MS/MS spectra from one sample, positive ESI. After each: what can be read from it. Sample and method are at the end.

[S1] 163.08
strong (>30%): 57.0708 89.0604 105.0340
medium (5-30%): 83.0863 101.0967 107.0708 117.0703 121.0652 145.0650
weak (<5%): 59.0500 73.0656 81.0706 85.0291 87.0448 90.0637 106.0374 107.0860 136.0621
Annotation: Small ions: 101.0967 C6H13O+, 89.0604 C4H9O2+, 83.0863 C6H11+, 57.0708 C4H9+. Commonly read as 89.0604 (polyethylene glycol unit), though other structures fit. RT 30.9 min.

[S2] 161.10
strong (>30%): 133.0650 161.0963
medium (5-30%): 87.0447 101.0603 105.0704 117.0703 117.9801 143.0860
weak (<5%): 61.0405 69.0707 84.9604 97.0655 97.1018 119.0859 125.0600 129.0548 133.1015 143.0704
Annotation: Small ions: 97.1018 C7H13+, 69.0707 C5H9+. RT 30.9 min.

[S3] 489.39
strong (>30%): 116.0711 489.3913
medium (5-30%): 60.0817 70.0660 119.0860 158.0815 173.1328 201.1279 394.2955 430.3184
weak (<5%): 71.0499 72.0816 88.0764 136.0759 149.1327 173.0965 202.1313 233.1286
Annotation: Small ions: 173.1328 C13H17+, 119.0860 C9H11+, 116.0711 C5H10NO2+, 88.0764 C4H10NO+, 72.0816 C4H10N+, 71.0499 C4H7O+, 70.0660 C4H8N+, 60.0817 C3H10N+. Commonly read as 70.0660 (proline immonium), though other structures fit. RT 31.1 min.

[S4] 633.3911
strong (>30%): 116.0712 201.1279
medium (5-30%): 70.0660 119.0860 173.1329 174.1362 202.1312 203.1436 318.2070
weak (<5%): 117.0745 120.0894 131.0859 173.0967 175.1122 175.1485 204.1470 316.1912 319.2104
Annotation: Small ions: 173.1329 C13H17+, 119.0860 C9H11+, 116.0712 C5H10NO2+, 70.0660 C4H8N+. Commonly read as 70.0660 (proline immonium), though other structures fit. RT 31.1 min.

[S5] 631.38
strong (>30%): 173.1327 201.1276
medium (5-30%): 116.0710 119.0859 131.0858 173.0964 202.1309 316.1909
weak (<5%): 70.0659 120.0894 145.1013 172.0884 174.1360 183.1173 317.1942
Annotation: Small ions: 173.1327 C13H17+, 131.0858 C10H11+, 119.0859 C9H11+, 116.0710 C5H10NO2+. RT 31.1 min.

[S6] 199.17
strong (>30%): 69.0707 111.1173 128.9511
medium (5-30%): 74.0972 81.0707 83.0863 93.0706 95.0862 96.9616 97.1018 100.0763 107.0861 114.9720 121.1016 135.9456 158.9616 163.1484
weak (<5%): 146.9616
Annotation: Small ions: 111.1173 C8H15+, 97.1018 C7H13+, 95.0862 C7H11+, 83.0863 C6H11+, 81.0707 C6H9+, 69.0707 C5H9+. RT 31.1 min.

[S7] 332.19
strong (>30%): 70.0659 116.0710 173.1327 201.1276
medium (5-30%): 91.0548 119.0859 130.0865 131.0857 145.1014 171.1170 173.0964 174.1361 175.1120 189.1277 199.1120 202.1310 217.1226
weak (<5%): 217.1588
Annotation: Small ions: 173.1327 C13H17+, 171.1170 C13H15+, 145.1014 C11H13+, 131.0857 C10H11+, 119.0859 C9H11+, 116.0710 C5H10NO2+, 91.0548 C7H7+, 70.0659 C4H8N+. Commonly read as 70.0659 (proline immonium), though other structures fit. RT 31.1 min.

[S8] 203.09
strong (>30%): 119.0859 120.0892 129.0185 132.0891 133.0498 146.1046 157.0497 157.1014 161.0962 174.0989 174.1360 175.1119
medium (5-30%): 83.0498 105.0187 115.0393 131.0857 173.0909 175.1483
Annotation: Small ions: 157.1014 C12H13+, 131.0857 C10H11+, 119.0859 C9H11+, 115.0393 C5H7O3+, 105.0187 C3H5O4+. RT 31.2 min.

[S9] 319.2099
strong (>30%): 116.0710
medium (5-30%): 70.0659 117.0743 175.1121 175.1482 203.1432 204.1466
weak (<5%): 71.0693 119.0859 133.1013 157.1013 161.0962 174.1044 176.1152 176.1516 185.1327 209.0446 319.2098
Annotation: Small ions: 116.0710 C5H10NO2+, 70.0659 C4H8N+. Commonly read as 70.0659 (proline immonium), though other structures fit. RT 31.2 min.

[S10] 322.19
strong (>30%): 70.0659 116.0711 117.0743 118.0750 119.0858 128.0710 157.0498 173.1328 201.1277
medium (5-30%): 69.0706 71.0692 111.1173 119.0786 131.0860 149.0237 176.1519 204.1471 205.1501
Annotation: Small ions: 173.1328 C13H17+, 131.0860 C10H11+, 128.0710 C6H10NO2+, 119.0858 C9H11+, 116.0711 C5H10NO2+, 111.1173 C8H15+, 70.0659 C4H8N+, 69.0706 C5H9+. Commonly read as 70.0659 (proline immonium), though other structures fit. RT 31.2 min.

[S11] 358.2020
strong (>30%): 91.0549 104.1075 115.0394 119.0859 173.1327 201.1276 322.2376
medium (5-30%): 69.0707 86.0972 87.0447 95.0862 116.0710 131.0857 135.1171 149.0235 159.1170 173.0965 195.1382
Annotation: Small ions: 173.1327 C13H17+, 159.1170 C12H15+, 131.0857 C10H11+, 119.0859 C9H11+, 116.0710 C5H10NO2+, 115.0394 C5H7O3+, 104.1075 C5H14NO+, 95.0862 C7H11+, 91.0549 C7H7+, 87.0447 C4H7O2+, 86.0972 C5H12N+, 69.0707 C5H9+. Commonly read as 104.1075 (choline), 91.0549 (benzyl or tropylium), though other structures fit. RT 31.2 min.

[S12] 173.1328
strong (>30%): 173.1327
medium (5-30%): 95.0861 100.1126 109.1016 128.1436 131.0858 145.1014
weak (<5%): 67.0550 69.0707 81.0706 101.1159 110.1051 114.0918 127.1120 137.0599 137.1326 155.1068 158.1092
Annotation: Small ions: 145.1014 C11H13+, 131.0858 C10H11+, 95.0861 C7H11+, 81.0706 C6H9+, 69.0707 C5H9+, 67.0550 C5H7+. RT 31.2 min.

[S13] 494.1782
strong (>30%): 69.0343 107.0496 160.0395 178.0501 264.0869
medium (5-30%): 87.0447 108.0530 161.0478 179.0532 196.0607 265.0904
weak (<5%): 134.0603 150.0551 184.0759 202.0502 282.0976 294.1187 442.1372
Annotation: Small ions: 107.0496 C7H7O+, 87.0447 C4H7O2+, 69.0343 C4H5O+. RT 31.2 min.

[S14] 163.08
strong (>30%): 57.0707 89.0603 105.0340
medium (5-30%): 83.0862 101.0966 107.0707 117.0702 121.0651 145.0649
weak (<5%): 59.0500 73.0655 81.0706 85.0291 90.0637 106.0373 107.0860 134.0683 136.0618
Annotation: Small ions: 101.0966 C6H13O+, 89.0603 C4H9O2+, 83.0862 C6H11+, 57.0707 C4H9+. Commonly read as 89.0603 (polyethylene glycol unit), though other structures fit. RT 31.3 min.

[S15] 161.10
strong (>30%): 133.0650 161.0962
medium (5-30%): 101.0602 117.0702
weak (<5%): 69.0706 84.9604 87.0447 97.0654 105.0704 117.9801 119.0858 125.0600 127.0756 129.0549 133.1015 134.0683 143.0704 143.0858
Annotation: Small ions: 69.0706 C5H9+. RT 31.3 min.

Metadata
Organism or sample type: Aspergillus aculeatus
Mass spectrometer: Q Exactive
Data set: FAC-MS A terreus
Accession: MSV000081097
